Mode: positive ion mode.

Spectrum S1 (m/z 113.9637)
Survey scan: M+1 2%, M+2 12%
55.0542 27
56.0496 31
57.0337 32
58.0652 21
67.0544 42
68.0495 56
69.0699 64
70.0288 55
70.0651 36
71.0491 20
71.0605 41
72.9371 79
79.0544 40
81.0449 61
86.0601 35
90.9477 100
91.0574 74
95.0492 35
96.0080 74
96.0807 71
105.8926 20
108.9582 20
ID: Formula: undetermined. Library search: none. Retention 133 s. Collision energy 25.

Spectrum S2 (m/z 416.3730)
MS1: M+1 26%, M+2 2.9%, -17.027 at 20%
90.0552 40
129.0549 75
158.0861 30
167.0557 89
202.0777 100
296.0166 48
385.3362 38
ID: Ion formula probably C24H50NO4+. Retention 128 s. Collision energy 25.

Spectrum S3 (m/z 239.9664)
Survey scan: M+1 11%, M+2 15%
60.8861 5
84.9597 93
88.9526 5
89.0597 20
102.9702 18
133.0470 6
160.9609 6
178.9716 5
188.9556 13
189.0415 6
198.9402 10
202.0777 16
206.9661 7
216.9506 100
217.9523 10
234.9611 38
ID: Likely inorganic or metal-containing ion. Retention 85 s. Collision energy 25.

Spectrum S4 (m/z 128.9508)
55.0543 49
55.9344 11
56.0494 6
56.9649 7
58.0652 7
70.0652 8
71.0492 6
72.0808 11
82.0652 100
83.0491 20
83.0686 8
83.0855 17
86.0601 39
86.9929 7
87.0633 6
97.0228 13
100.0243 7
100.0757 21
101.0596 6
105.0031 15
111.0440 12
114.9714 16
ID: Ion formula probably C2H3Cl2O2+. This spectrum alone may not be enough to confirm it. Much of the strong signal is not assigned to this ion. The spectrum may be mixed. Retention 135 s. Collision energy 25.

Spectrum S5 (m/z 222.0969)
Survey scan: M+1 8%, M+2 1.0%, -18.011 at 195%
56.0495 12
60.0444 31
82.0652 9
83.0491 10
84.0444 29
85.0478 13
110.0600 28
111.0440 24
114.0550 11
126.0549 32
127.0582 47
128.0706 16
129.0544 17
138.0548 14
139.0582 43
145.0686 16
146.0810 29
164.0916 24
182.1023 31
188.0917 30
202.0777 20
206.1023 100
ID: Ion C8H16NO6+, likely [M+H]+ of C8H15NO6; structure open. Retention 125 s. Collision energy 25.
Assigned peaks: 164.0916 C6H14NO4+; 146.0810 C6H12NO3+; 138.0548 C7H8NO2+; 129.0544 C6H9O3+; 128.0706 C6H10NO2+; 126.0549 C6H8NO2+; 114.0550 C5H8NO2+; 111.0440 C6H7O2+; 110.0600 C6H8NO+; 84.0444 C4H6NO+; 83.0491 C5H7O+; 82.0652 C5H8N+; 60.0444 C2H6NO+; 56.0495 C3H6N+

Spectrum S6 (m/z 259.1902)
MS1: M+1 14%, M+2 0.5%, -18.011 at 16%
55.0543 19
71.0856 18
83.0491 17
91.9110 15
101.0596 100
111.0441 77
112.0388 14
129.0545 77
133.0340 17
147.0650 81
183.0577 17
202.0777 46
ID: Likely Mono(2-ethylhexyl) adipate, CCCCC(CC)COC(=O)CCCCC(=O)O or a close isomer (C14H26O4, [M+H]+). Likely class: Fatty Acyls. Retention 136 s. Collision energy 25.
Possible structures for C14H26O4 [M+H]+ (probability): Mono(2-ethylhexyl) adipate, CCCCC(CC)COC(=O)CCCCC(=O)O, p=20%; Diisobutyl adipate, CC(C)COC(=O)CCCCC(=O)OCC(C)C, p=4%; none of these, p=76%
Assigned peaks: 147.0650 C6H11O4+; 129.0545 C6H9O3+; 111.0441 C6H7O2+; 101.0596 C5H9O2+; 83.0491 C5H7O+; 71.0856 C5H11+; 55.0543 C4H7+

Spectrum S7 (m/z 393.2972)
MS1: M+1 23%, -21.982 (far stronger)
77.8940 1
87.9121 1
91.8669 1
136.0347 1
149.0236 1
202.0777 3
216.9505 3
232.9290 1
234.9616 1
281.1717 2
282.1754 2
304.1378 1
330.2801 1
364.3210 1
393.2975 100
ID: Ion formula probably C22H42NaO4+. Retention 91 s. Collision energy 25.

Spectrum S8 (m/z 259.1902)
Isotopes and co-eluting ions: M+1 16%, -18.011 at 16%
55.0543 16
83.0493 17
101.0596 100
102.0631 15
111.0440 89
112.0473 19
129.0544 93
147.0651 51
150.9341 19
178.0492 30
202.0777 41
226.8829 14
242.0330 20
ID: Likely Mono(2-ethylhexyl) adipate, CCCCC(CC)COC(=O)CCCCC(=O)O or a close isomer (C14H26O4, [M+H]+). Likely class: Fatty Acyls. Retention 124 s. Collision energy 25.
Possible structures for C14H26O4 [M+H]+ (probability): Mono(2-ethylhexyl) adipate, CCCCC(CC)COC(=O)CCCCC(=O)O, p=19%; Diisobutyl adipate, CC(C)COC(=O)CCCCC(=O)OCC(C)C, p=4%; none of these, p=77%
Assigned peaks: 147.0651 C6H11O4+; 129.0544 C6H9O3+; 111.0440 C6H7O2+; 101.0596 C5H9O2+; 83.0493 C5H7O+; 55.0543 C4H7+

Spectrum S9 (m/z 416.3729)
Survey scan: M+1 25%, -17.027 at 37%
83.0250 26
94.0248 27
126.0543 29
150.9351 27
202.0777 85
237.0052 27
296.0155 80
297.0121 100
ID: Composition C24H50NO4+; not identified further. A better scan would help confirm this. Much of the strong signal is not assigned to this ion. Retention 115 s. Collision energy 25.

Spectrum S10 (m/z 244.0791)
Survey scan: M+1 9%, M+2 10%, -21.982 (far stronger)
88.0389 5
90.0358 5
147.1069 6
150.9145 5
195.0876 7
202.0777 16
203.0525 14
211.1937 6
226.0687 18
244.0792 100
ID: Ion C8H15NNaO6+, likely [M+Na]+ of C8H15NO6; structure open. Retention 113 s. Collision energy 25.

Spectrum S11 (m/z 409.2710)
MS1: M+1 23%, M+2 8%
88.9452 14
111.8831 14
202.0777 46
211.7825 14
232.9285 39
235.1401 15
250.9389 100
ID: Composition C22H42KO4+; not identified further. Another ion of the same compound would help confirm this. Much of the strong signal is not assigned to this ion. Retention 92 s. Collision energy 25.

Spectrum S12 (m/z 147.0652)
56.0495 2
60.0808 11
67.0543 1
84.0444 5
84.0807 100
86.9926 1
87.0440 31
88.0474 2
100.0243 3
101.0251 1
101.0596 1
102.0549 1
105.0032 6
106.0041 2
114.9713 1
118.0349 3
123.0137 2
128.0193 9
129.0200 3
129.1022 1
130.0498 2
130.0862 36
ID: Neutral losses: C2H4O2 to 87.0440. Low-mass fragments fit 87.0440 C4H7O2+, 84.0807 C5H10N+, 84.0444 C4H6NO+. Often a marker: 84.0807 (lysine or pipecolate immonium); isomers are possible. Formula: undetermined. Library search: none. The spectrum may be mixed. Retention 99 s. Collision energy 25.

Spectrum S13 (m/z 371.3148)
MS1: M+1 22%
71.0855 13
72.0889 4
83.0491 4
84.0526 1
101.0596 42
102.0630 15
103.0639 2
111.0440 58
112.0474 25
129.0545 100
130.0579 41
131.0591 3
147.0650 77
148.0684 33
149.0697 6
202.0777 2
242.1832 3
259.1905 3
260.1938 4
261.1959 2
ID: [M+H]+ of C22H42O4; best candidate, uncertain: Di(2-ethylhexyl) adipate, CCCCC(CC)COC(=O)CCCCC(=O)OCC(CC)CCCC. Likely class: Fatty Acyls. Retention 102 s. Collision energy 25.
Possible structures for C22H42O4 [M+H]+ (probability): Di(2-ethylhexyl) adipate, CCCCC(CC)COC(=O)CCCCC(=O)OCC(CC)CCCC, p=69%; none of these, p=31%
Assigned peaks: 147.0650 C6H11O4+; 129.0545 C6H9O3+; 111.0440 C6H7O2+; 101.0596 C5H9O2+; 71.0855 C5H11+

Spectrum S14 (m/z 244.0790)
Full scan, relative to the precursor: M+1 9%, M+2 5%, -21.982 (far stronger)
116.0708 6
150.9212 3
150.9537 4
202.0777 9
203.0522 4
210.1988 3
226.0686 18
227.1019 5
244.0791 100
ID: Ion C8H15NNaO6+, likely [M+Na]+ of C8H15NO6; structure open. Retention 120 s. Collision energy 25.
Possible structures for C8H15NO6 [M+Na]+ (probability): N-acetylglucosamine, CC(=O)NC1C(O)OC(CO)C(O)C1O, p=30%; none of these, p=70%
Assigned peaks: 244.0791 C8H15NNaO6+ (precursor); 226.0686 C8H13NNaO5+; 203.0522 C6H12NaO6+; 116.0708 C5H10NO2+

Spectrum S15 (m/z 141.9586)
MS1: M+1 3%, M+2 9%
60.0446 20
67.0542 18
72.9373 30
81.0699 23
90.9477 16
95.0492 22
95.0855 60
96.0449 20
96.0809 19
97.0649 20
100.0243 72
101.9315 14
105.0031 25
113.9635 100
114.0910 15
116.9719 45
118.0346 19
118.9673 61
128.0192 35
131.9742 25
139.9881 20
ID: Likely inorganic or metal-containing ion. Retention 140 s. Collision energy 25.

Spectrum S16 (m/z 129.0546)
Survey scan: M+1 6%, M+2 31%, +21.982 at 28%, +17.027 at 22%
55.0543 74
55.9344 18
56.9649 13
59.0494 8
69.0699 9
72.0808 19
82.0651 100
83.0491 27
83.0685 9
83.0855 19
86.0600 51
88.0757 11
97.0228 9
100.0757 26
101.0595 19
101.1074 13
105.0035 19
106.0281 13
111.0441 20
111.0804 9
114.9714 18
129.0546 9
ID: Composition C6H9O3+; not identified further. May be an in-source fragment. Retention 139 s. Collision energy 25.

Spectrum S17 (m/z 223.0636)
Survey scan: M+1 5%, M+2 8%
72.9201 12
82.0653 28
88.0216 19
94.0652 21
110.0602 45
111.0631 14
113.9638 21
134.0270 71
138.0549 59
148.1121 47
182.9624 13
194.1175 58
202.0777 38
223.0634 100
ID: Low-mass fragments fit 110.0602 C6H8NO+, 94.0652 C6H8N+, 82.0653 C5H8N+. Formula: undetermined. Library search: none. Retention 96 s. Collision energy 25.

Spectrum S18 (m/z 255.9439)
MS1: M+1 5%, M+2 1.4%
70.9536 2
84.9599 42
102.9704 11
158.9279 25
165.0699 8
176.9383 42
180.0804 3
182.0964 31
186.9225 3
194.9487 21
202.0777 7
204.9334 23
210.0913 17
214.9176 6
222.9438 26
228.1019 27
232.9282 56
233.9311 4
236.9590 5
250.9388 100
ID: Likely inorganic or metal-containing ion. Retention 86 s. Collision energy 25.

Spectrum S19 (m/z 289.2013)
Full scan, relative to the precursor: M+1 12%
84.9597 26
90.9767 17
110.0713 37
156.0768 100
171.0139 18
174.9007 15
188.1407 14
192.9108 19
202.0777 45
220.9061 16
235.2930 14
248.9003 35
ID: Low-mass fragments fit 110.0713 C5H8N3+. Often a marker: 110.0713 (histidine immonium); isomers are possible. Formula: undetermined. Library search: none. Retention 95 s. Collision energy 25.

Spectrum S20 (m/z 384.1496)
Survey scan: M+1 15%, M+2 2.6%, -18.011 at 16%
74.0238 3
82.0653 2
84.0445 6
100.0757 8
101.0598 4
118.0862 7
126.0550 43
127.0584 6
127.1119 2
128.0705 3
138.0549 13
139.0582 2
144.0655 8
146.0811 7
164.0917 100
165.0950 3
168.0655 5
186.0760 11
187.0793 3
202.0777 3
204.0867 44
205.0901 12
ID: [M+H]+ of C14H25NO11; a weak lead is Glycan Lacto-N-biose, CC(=O)NC1C(O)OC(CO)C(O)C1OC1OC(CO)C(O)C(O)C1O or something close to it. Retention 117 s. Collision energy 25.
Possible structures for C14H25NO11 [M+H]+ (probability): GlcNAcbeta1-3Galbeta, CC(=O)NC1C(OC2C(O)C(O)OC(CO)C2O)OC(CO)C(O)C1O, p=6%; beta-GalNAc-(1->4)-Gal, CC(=O)NC1C(OC2C(CO)OC(O)C(O)C2O)OC(CO)C(O)C1O, p=5%; beta-Galf-(1->4)-GlcpNAc, CC(=O)NC1C(O)OC(CO)C(OC2OC(C(O)CO)C(O)C2O)C1O, p=4%; Glycan Lacto-N-biose, CC(=O)NC1C(O)OC(CO)C(O)C1OC1OC(CO)C(O)C(O)C1O, p=4%; beta-GalpNAc-(1->2)-Galp, CC(=O)NC1C(OC2C(O)OC(CO)C(O)C2O)OC(CO)C(O)C1O, p=4%; none of these, p=77%
Assigned peaks: 204.0867 C8H14NO5+; 186.0760 C8H12NO4+; 168.0655 C8H10NO3+; 164.0917 C6H14NO4+; 146.0811 C6H12NO3+; 144.0655 C6H10NO3+; 138.0549 C7H8NO2+; 126.0550 C6H8NO2+; 118.0862 C5H12NO2+; 101.0598 C5H9O2+; 100.0757 C5H10NO+; 84.0445 C4H6NO+

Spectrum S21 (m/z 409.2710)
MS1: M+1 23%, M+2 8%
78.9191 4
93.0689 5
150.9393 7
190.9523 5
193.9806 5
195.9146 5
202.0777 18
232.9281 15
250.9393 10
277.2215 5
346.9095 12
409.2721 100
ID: Composition C22H42KO4+; not identified further. Another ion of the same compound would help confirm this. Retention 92 s. Collision energy 25.

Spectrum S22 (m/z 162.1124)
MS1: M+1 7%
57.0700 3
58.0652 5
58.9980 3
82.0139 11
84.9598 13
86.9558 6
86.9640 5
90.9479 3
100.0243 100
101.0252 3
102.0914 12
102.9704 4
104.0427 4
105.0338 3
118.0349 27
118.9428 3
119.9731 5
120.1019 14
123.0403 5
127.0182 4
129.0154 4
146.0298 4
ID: Ion formula probably C7H16NO3+. Much of the strong signal is not assigned to this ion. Retention 94 s. Collision energy 25.

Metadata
Sample origin: Homo sapiens
Instrument: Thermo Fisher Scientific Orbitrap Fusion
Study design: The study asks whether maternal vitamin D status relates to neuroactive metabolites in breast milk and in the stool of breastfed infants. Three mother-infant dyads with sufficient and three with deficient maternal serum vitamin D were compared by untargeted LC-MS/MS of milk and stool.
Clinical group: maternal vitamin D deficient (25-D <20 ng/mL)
Material: infant stool
Extract: methanol
Run details: sample source: Infant Stool MS Ionization; vitamin d status: Low
Study: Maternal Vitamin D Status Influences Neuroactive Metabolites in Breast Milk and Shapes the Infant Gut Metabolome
